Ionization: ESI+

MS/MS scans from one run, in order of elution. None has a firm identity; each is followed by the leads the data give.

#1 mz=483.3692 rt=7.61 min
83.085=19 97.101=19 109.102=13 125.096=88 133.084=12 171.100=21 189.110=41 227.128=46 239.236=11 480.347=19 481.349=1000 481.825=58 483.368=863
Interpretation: Best ion formula, uncertain: C28H51O6+. This scan alone may not settle the call.

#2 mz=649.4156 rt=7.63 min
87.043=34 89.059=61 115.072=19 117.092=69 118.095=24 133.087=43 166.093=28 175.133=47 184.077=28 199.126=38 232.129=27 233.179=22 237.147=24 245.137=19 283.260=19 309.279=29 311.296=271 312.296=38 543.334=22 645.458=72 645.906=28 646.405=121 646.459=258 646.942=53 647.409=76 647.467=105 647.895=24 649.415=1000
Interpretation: Fragments with one fitting formula: 89.059 C4H9O2+. Commonly read as 89.059 (polyethylene glycol unit), though other structures fit. No confident formula. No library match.

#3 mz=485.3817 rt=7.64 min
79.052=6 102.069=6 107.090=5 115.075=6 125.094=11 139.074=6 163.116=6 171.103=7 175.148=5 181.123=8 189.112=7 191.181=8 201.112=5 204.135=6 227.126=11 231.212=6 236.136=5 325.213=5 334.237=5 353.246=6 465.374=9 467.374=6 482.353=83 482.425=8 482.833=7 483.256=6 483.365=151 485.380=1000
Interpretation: Best ion formula, uncertain: C26H54NaO6+. This scan alone may not settle the call.

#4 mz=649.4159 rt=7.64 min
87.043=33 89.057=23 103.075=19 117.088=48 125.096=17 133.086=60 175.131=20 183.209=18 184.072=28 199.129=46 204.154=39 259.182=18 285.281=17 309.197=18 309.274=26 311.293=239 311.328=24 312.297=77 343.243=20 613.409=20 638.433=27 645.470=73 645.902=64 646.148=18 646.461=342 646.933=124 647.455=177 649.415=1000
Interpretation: Fragments with one fitting formula: 133.086 C6H13O3+, 103.075 C5H11O2+. Commonly read as 133.086 (polyethylene glycol unit), though other structures fit. No confident formula. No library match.

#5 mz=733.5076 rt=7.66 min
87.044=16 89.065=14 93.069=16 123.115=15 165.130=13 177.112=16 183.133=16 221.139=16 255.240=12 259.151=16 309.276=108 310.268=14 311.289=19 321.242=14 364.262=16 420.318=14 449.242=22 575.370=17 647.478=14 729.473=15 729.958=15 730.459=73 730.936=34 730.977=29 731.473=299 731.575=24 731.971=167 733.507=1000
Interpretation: Fragments with one fitting formula: 93.069 C7H9+, 87.044 C4H7O2+. No confident formula. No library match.

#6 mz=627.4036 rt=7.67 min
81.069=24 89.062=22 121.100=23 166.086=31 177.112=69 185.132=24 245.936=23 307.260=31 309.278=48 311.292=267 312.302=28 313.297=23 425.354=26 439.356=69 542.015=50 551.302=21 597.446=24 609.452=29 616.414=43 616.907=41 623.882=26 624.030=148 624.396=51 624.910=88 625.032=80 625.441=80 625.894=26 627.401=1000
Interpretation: Fragments with one fitting formula: 121.100 C9H13+. No confident formula. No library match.

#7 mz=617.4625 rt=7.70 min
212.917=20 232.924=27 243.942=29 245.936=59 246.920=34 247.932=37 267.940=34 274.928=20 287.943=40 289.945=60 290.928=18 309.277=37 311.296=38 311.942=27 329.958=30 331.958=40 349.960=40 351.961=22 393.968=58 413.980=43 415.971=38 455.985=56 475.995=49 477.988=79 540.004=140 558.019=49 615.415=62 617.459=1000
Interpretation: Best ion formula, uncertain: C32H66NaO9+. This ion alone may not settle the call.

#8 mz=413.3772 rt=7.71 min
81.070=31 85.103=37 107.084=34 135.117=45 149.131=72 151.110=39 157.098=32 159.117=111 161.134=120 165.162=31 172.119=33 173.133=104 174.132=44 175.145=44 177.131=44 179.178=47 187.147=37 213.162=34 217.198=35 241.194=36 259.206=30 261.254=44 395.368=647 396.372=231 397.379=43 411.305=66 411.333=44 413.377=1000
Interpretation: Likely formula C29H48O ([M+H]+, ion C29H49O+).

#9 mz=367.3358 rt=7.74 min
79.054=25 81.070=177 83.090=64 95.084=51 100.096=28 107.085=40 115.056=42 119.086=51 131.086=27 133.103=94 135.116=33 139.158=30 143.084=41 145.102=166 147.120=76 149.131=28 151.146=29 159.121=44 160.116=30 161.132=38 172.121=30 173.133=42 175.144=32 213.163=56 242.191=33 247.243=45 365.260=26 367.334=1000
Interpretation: Composition C27H43+; not identified further.

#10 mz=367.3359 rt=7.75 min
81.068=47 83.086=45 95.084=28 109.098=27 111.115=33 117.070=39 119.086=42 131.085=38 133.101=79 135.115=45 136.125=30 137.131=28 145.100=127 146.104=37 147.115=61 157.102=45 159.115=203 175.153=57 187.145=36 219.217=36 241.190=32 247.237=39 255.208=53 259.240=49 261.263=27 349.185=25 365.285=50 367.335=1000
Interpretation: Composition C27H43+; not identified further.

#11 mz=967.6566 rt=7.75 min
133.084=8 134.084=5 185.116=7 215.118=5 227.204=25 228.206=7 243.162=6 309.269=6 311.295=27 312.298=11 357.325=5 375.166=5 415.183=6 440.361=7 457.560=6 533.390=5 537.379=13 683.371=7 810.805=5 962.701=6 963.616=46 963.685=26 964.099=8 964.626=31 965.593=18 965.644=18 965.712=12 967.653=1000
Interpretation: Best ion formula, uncertain: C48H96NaO17+. This ion alone may not settle the call.

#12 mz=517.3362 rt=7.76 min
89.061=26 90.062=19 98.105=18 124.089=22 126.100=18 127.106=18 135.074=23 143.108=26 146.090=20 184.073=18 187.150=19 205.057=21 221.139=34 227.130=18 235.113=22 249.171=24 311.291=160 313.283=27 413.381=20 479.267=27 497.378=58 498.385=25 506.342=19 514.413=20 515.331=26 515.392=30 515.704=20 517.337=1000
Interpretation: Best ion formula, uncertain: C27H49O9+. This scan alone may not settle the call.

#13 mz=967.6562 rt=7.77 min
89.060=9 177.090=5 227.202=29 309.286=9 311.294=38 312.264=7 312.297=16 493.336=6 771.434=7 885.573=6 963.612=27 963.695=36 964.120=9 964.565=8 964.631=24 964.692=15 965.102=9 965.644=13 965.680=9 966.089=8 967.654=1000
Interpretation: Best ion formula, uncertain: C48H96NaO17+. This ion alone may not settle the call.

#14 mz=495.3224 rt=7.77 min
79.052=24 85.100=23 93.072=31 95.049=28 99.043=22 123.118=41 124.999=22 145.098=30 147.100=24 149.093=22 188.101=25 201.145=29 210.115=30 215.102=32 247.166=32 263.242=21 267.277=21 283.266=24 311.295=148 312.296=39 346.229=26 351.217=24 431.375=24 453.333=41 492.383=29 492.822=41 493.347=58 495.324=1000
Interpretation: Fragments with one fitting formula: 99.043 C5H7O2+, 95.049 C6H7O+. No confident formula. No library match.

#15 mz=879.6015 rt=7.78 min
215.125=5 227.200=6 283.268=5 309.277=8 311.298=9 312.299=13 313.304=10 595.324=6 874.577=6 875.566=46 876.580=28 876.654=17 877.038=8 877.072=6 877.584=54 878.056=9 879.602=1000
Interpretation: Best ion formula, uncertain: C44H88NaO15+. This ion alone may not settle the call.

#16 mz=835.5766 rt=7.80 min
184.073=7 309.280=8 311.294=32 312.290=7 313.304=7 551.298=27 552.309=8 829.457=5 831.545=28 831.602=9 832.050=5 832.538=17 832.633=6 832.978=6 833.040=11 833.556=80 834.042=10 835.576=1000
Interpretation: Best ion formula, uncertain: C42H84NaO14+. This ion alone may not settle the call.

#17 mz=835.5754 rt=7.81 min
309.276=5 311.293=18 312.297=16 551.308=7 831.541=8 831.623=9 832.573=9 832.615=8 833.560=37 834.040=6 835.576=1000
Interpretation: Best ion formula, uncertain: C42H84NaO14+. This ion alone may not settle the call.

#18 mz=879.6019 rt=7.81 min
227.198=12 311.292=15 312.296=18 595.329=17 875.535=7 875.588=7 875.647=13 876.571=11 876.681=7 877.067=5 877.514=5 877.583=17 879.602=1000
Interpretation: Best ion formula, uncertain: C44H88NaO15+. This ion alone may not settle the call.

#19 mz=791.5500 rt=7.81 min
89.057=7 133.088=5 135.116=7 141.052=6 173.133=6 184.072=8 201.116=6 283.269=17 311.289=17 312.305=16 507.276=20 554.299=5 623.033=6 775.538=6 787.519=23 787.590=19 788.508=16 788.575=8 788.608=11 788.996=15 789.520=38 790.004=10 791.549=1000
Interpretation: Best ion formula, uncertain: C41H80N2O10P+. This scan alone may not settle the call.
